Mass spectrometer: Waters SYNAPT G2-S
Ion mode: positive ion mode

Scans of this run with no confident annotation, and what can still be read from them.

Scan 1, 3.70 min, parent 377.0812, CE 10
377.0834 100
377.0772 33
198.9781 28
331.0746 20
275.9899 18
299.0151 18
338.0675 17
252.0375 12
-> Composition C16H18NaO9+; not identified further. This scan alone may not settle the call.

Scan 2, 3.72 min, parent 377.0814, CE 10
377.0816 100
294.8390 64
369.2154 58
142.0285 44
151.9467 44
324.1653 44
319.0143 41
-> Composition C16H18NaO9+; not identified further. This scan alone may not settle the call. Some main peaks are unassigned, so the spectrum may be mixed.

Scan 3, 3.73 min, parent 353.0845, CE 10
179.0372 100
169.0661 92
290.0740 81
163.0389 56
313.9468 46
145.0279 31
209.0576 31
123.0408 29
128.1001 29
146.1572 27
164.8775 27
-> Ion formula probably C16H17O9+. This scan alone may not settle the call. Some main peaks are unassigned, so the spectrum may be mixed.

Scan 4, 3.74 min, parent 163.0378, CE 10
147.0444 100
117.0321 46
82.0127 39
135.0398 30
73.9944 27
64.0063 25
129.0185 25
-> Composition C9H7O3+; not identified further.

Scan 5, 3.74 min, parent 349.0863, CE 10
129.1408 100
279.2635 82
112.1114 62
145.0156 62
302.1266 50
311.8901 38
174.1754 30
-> Ion formula probably C15H18NaO8+. This scan alone may not settle the call. Some main peaks are unassigned, so the spectrum may be mixed.

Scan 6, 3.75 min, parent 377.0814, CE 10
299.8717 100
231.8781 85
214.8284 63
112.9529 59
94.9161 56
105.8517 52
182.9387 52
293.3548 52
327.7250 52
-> Composition C16H18NaO9+; not identified further. This scan alone may not settle the call. Some main peaks are unassigned, so the spectrum may be mixed.

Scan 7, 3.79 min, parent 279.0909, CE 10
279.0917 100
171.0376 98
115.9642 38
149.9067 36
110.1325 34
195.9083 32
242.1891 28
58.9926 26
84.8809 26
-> Composition C18H16OP+; not identified further. This scan alone may not settle the call. Some main peaks are unassigned, so the spectrum may be mixed.

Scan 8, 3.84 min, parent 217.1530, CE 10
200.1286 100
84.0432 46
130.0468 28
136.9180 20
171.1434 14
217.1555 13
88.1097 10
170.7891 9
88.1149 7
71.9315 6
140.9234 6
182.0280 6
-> Ion formula probably C10H21N2O3+. This spectrum alone may not be enough to confirm it.
Fragment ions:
  84.0432 C4H6NO+ (C6H15NO2 lost)
  200.1286 C10H18NO3+ (NH3 lost)
  217.1555 C10H21N2O3+ precursor
Chance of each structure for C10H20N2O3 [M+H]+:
  2-amino-5-oxo-5-(pentylamino)pentanoic acid, CCCCCNC(=O)CCC(N)C(=O)O, p=13%
  CC(C)CCNC(=O)CCC(N)C(=O)O (in silico), p=6%
  2-amino-5-(2-methylbutylamino)-5-oxopentanoic acid, CCC(C)CNC(=O)CCC(N)C(=O)O (in silico), p=4%
  something else, p=77%

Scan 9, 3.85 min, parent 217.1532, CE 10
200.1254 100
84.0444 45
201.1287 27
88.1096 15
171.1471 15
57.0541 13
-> Ion formula probably C10H21N2O3+. This spectrum alone may not be enough to confirm it.

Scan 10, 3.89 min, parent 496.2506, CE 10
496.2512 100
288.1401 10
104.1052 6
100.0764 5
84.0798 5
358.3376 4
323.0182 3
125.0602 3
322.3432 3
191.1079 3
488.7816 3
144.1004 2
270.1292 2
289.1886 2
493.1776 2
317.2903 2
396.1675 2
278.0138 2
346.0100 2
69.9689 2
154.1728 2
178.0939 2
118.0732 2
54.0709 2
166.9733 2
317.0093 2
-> Unassigned.

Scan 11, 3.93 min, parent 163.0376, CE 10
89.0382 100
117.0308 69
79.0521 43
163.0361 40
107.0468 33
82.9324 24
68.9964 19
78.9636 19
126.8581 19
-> Composition C9H7O3+; not identified further.

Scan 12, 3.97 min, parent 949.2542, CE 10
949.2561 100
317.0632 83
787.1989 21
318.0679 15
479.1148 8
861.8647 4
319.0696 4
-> [M]+ of C43H49O24; a weak lead is COc1cc(-c2[o+]c3cc(O)cc(OC4OC(CO)C(O)C(O)C4O)c3cc2OC2OC(COC3OC(C)C(OC(=O)C=Cc4ccc(O)c(O)c4)C(O)C3O)C(O)C(O)C2O)cc(O)c1O or something close to it. Likely class: Flavonoids.
Fragment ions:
  317.0632 C16H13O7+
  479.1148 C22H23O12+
  949.2561 C43H49O24+ precursor
Chance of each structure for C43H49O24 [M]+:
  COc1cc(-c2[o+]c3cc(O)cc(OC4OC(CO)C(O)C(O)C4O)c3cc2OC2OC(COC3OC(C)C(OC(=O)C=Cc4ccc(O)c(O)c4)C(O)C3O)C(O)C(O)C2O)cc(O)c1O, p=38%
  COc1cc(-c2[o+]c3cc(O)cc(OC4OC(CO)C(O)C(O)C4O)c3cc2OC2OC(COC3OC(C)C(O)C(O)C3O)C(O)C(OC(=O)C=Cc3ccc(O)c(O)c3)C2O)cc(O)c1O, p=6%
  something else, p=56%

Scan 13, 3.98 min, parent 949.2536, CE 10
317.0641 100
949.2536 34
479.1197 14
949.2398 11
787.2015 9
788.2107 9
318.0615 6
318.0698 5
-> [M]+ of C43H49O24; a weak lead is COc1cc(-c2[o+]c3cc(O)cc(OC4OC(CO)C(O)C(O)C4O)c3cc2OC2OC(COC3OC(C)C(OC(=O)C=Cc4ccc(O)c(O)c4)C(O)C3O)C(O)C(O)C2O)cc(O)c1O or something close to it. Likely class: Flavonoids.
Fragment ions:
  317.0641 C16H13O7+
  787.2015 C37H39O19+ (C6H10O5 lost)
  949.2536 C43H49O24+ precursor
Chance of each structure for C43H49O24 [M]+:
  COc1cc(-c2[o+]c3cc(O)cc(OC4OC(CO)C(O)C(O)C4O)c3cc2OC2OC(COC3OC(C)C(OC(=O)C=Cc4ccc(O)c(O)c4)C(O)C3O)C(O)C(O)C2O)cc(O)c1O, p=38%
  COc1cc(-c2[o+]c3cc(O)cc(OC4OC(CO)C(O)C(O)C4O)c3cc2OC2OC(COC3OC(C)C(O)C(O)C3O)C(O)C(OC(=O)C=Cc3ccc(O)c(O)c3)C2O)cc(O)c1O, p=6%
  something else, p=56%

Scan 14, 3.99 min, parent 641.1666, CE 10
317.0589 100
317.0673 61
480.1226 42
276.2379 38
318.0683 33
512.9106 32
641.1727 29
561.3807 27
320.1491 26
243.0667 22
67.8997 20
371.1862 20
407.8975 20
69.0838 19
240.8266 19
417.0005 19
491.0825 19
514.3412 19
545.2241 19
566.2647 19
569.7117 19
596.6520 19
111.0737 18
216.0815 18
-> Ion formula probably C28H33O17+.

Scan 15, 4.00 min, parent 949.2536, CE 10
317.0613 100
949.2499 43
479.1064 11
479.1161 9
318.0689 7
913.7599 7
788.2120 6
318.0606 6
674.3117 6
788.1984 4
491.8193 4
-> Ion formula probably C43H49O24+. This scan alone may not settle the call.
